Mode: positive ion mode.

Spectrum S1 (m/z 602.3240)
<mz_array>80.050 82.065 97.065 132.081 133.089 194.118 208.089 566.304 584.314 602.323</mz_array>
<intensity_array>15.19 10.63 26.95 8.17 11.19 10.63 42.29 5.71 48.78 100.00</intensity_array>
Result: Neutral losses: H2O to 584.314, 2 H2O to 566.304. Formula candidates: C40H44NO4+, score 0.51; C38H45NNaO4+, score 0.11; C32H48N3O6S+, score 0.09. Under C40H44NO4+: main product ions: 584.314 C40H42NO3+, 566.304 C40H40NO2+, 194.118 C11H16NO2+, 132.081 C9H10N+, 97.065 C6H9O+, 82.065 C5H8N+, 80.050 C5H6N+. RT = 10.1 min

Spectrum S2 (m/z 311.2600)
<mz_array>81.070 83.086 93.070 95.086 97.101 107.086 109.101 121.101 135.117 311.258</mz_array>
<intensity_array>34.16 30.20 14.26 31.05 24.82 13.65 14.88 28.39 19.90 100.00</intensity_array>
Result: Fragments with one fitting formula: 135.117 C10H15+, 121.101 C9H13+, 109.101 C8H13+, 107.086 C8H11+, 97.101 C7H13+, 95.086 C7H11+, 93.070 C7H9+, 83.086 C6H11+, 81.070 C6H9+. RT = 10.0 min

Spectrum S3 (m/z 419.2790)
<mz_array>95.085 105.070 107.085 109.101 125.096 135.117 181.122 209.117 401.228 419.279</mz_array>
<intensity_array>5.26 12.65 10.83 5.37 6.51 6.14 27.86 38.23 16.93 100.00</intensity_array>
<ann>"C7H11+" "C8H9+" "C8H11+" "C8H13+" "C8H13O+" "C10H15+" "C11H17O2+" "C12H17O3+" "" "C25H39O5+ (precursor)"</ann>
Result: Tentatively CCc1oc(C(C)C(O)C(C)=C2OC(C(C)CC)C(C)C(=O)C2C)c(C)c(=O)c1C (C25H38O5, [M+H]+). Estimated probability 0.63. RT = 10.0 min.
Structure candidates for C25H38O5 [M+H]+, most likely first: CCc1oc(C(C)C(O)C(C)=C2OC(C(C)CC)C(C)C(=O)C2C)c(C)c(=O)c1C, p=0.63 | not listed, p=0.37

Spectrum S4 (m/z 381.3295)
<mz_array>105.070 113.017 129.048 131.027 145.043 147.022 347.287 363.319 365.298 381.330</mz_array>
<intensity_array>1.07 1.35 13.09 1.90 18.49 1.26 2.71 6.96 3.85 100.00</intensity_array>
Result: Neutral losses: H2O to 363.319. Fragments with one fitting formula: 105.070 C8H9+. RT = 10.0 min

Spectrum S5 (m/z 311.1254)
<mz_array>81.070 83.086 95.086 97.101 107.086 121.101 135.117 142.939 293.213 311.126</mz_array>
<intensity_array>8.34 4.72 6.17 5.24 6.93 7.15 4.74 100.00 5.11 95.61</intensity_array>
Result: Fragments with one fitting formula: 121.101 C9H13+, 107.086 C8H11+, 97.101 C7H13+, 95.086 C7H11+, 81.070 C6H9+. RT = 10.0 min

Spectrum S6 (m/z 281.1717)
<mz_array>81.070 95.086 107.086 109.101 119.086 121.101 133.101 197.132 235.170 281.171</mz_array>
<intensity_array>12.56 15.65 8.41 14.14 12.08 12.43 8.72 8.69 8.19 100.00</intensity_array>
<ann>"C6H9+" "C7H11+" "C8H11+" "C8H13+" "C9H11+" "C9H13+" "C10H13+" "" "" "C14H26NaO4+ (precursor)"</ann>
Result: [M+Na]+ of C14H26O4; probably Mono(2-ethylhexyl) adipate, CCCCC(CC)COC(=O)CCCCC(=O)O or a near isomer. Class: Fatty Acyls. This ion alone may not settle the call. Estimated probability 0.76. RT = 10.1 min

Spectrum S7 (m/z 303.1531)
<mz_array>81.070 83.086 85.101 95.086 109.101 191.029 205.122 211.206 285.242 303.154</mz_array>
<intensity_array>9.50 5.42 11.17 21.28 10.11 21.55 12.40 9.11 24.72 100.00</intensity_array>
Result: Fragments with one fitting formula: 109.101 C8H13+, 95.086 C7H11+, 85.101 C6H13+, 83.086 C6H11+, 81.070 C6H9+. RT = 10.1 min

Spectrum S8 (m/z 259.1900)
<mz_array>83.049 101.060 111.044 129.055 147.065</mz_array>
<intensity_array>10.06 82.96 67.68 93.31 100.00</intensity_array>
<ann>"C5H7O+" "C5H9O2+" "C6H7O2+" "C6H9O3+" "C6H11O4+"</ann>
Result: [M+H]+ of C14H26O4; probably Mono(2-ethylhexyl) adipate, CCCCC(CC)COC(=O)CCCCC(=O)O or a near isomer. Class: Fatty Acyls. Estimated probability 0.82. RT = 10.1 min.
Structure candidates for C14H26O4 [M+H]+, most likely first: Mono(2-ethylhexyl) adipate, CCCCC(CC)COC(=O)CCCCC(=O)O, p=0.40 | Diisobutyl adipate, CC(C)COC(=O)CCCCC(=O)OCC(C)C, p=0.04 | not listed, p=0.56

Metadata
Source given for the study: environmental samples
Instrument: Q Exactive
Run details: material: seawater dissolved organic matter; extract: PPL solid-phase extraction, methanol elution; method: C18 reverse phase, positive ESI, Q Exactive
Dataset: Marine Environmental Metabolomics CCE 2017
